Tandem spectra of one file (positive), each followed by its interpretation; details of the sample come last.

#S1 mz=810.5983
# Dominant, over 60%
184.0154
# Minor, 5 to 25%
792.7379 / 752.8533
Probably PC 38:4, C46H84NO8P, as [M+H]+. Confidence 0.80. RT 1239 s.
Assigned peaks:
- 184.0154 C7H7NO3P+

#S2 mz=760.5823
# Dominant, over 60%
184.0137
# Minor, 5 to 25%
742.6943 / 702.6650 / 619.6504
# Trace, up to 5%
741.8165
Composition C42H83NO8P+; not identified further. A better scan would help confirm this. RT 1207 s.

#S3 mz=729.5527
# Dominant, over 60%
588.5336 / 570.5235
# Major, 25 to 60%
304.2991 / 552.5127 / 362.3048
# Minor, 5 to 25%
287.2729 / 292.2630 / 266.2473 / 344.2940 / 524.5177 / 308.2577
Tentatively the lipid PE-Cer 38:3;O3 (C40H77N2O7P, [M+H]+). Confidence 0.59. RT 1199 s.
Assigned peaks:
- 266.2473 C17H32NO+
- 287.2729 C21H35+
- 292.2630 C19H34NO+
- 304.2991 C21H38N+
- 308.2577 C19H34NO2+
- 344.2940 C23H38NO+
- 362.3048 C23H40NO2+
- 524.5177 C37H66N+
- 552.5127 C38H66NO+
- 570.5235 C38H68NO2+
- 588.5336 C38H70NO3+

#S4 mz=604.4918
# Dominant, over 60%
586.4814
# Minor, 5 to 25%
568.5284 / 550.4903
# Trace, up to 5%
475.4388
Likely formula C37H65NO5 ([M+H]+, ion C37H66NO5+). Class: Prenol lipids. A better scan would help confirm this. Confidence 0.90. RT 1211 s.
Assigned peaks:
- 586.4814 C37H64NO4+

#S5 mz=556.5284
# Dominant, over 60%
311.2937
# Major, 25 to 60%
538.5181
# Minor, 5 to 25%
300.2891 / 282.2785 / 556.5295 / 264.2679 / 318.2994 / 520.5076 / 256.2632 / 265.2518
Likely formula C34H69NO4 ([M+H]+, ion C34H70NO4+). Class: Sphingolipids. Confidence 0.75. RT 1210 s.
Assigned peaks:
- 256.2632 C16H34NO+
- 264.2679 C18H34N+
- 265.2518 C18H33O+
- 282.2785 C18H36NO+
- 300.2891 C18H38NO2+
- 311.2937 C20H39O2+
- 318.2994 C18H40NO3+
- 520.5076 C34H66NO2+
- 538.5181 C34H68NO3+
- 556.5295 precursor

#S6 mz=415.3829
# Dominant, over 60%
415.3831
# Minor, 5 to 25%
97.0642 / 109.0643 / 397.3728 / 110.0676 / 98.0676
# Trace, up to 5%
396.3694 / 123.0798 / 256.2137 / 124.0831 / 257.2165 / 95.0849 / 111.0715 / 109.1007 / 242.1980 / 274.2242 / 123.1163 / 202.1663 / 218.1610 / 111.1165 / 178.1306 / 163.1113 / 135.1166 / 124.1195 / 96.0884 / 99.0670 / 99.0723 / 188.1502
Neutral losses: H2O to 397.3728. Low-mass fragments fit 163.1113 C11H15O+, 135.1166 C10H15+, 123.1163 C9H15+, 111.1165 C8H15+, 109.1007 C8H13+, 95.0849 C7H11+. RT 1218 s.

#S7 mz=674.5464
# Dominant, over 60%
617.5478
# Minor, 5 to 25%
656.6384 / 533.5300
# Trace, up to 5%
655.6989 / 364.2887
Likely inorganic or metal-containing ion. Confidence 0.80. RT 1214 s.

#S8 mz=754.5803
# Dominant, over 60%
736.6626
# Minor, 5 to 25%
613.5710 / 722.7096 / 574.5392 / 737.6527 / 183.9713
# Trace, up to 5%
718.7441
Tentative composition C43H80NO9+. This ion alone may not settle the call. Some main peaks are unassigned, so the spectrum may be mixed. RT 1190 s.

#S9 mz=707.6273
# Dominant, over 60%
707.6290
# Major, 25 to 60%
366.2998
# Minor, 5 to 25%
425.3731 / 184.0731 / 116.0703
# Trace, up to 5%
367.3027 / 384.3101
Tentative formulas, best first: C43H83N2O5+ (score 0.75, explains 80%). Assuming C43H83N2O5+: fragments: 425.3731 C25H49N2O3+, 384.3101 C22H42NO4+, 366.2998 C22H40NO3+, 116.0703 C5H10NO2+. RT 1192 s.

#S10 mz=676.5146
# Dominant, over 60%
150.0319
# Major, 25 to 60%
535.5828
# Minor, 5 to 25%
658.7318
Likely inorganic or metal-containing ion. A better scan would help confirm this. Confidence 0.78. RT 1227 s.

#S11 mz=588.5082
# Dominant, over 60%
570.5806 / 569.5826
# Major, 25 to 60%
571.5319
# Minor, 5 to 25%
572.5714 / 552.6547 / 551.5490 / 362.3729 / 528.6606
Likely inorganic or metal-containing ion. Confidence 0.80. RT 1203 s.

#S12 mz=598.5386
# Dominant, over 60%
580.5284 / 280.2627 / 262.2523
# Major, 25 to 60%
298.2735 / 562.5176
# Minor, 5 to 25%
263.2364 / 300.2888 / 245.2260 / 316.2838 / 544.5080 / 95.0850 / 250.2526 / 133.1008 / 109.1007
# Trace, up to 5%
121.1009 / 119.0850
Tentatively the lipid Cer 36:1;O4 (C36H71NO5, [M+H]+). Confidence 0.59. RT 1229 s.
Assigned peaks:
- 95.0850 C7H11+
- 109.1007 C8H13+
- 119.0850 C9H11+
- 121.1009 C9H13+
- 133.1008 C10H13+
- 245.2260 C18H29+
- 250.2526 C17H32N+
- 262.2523 C18H32N+
- 263.2364 C18H31O+
- 280.2627 C18H34NO+
- 298.2735 C18H36NO2+
- 300.2888 C18H38NO2+
- 316.2838 C18H38NO3+
- 544.5080 C36H66NO2+
- 562.5176 C36H68NO3+
- 580.5284 C36H70NO4+

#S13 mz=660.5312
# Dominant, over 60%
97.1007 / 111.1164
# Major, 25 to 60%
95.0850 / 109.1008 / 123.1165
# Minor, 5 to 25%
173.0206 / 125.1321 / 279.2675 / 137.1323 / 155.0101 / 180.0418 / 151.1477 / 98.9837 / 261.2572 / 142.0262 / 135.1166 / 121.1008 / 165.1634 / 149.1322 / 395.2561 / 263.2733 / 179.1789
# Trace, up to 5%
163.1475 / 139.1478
Tentatively the lipid PE O-32:2 (C37H74NO6P, [M+H]+). Confidence 0.59. RT 1213 s.
Assigned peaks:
- 95.0850 C7H11+
- 97.1007 C7H13+
- 98.9837 H4O4P+
- 109.1008 C8H13+
- 111.1164 C8H15+
- 121.1008 C9H13+
- 123.1165 C9H15+
- 125.1321 C9H17+
- 135.1166 C10H15+
- 137.1323 C10H17+
- 139.1478 C10H19+
- 142.0262 C2H9NO4P+
- 149.1322 C11H17+
- 151.1477 C11H19+
- 155.0101 C3H8O5P+
- 163.1475 C12H19+
- 165.1634 C12H21+
- 173.0206 C3H10O6P+
- 179.1789 C13H23+
- 180.0418 C5H11NO4P+
- 261.2572 C19H33+
- 263.2733 C19H35+
- 279.2675 C19H35O+
- 395.2561 C19H40O6P+

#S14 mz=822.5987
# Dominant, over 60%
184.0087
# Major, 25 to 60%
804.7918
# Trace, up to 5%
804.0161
Tentative composition C47H85NO8P+. A better scan would help confirm this. RT 1205 s.

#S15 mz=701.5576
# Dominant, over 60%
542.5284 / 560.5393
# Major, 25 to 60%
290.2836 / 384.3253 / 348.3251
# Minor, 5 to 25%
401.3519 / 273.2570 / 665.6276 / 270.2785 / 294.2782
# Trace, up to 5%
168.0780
Tentatively the lipid PE-Cer 37:2;O2 (C39H77N2O6P, [M+H]+). Confidence 0.58. RT 1213 s.
Assigned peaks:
- 168.0780 C5H15NO3P+
- 270.2785 C17H36NO+
- 273.2570 C20H33+
- 290.2836 C20H36N+
- 294.2782 C19H36NO+
- 348.3251 C23H42NO+
- 384.3253 C26H42NO+
- 542.5284 C37H68NO+
- 560.5393 C37H70NO2+

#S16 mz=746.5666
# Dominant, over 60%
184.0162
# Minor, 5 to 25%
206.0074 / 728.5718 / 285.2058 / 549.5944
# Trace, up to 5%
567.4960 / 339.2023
Tentative composition C41H81NO8P+. Confidence 0.74. RT 1222 s.
Assigned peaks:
- 184.0162 C7H7NO3P+
- 285.2058 C16H29O4+
- 549.5944 C38H77O+
- 567.4960 C35H67O5+

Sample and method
Source given for the study: soil microbial community
MS platform: LTQ Orbitrap Velos Pro
Time: 0 min after wet-up
Material: arid grassland soil
Treatment: dry soil, no rewetting
Method: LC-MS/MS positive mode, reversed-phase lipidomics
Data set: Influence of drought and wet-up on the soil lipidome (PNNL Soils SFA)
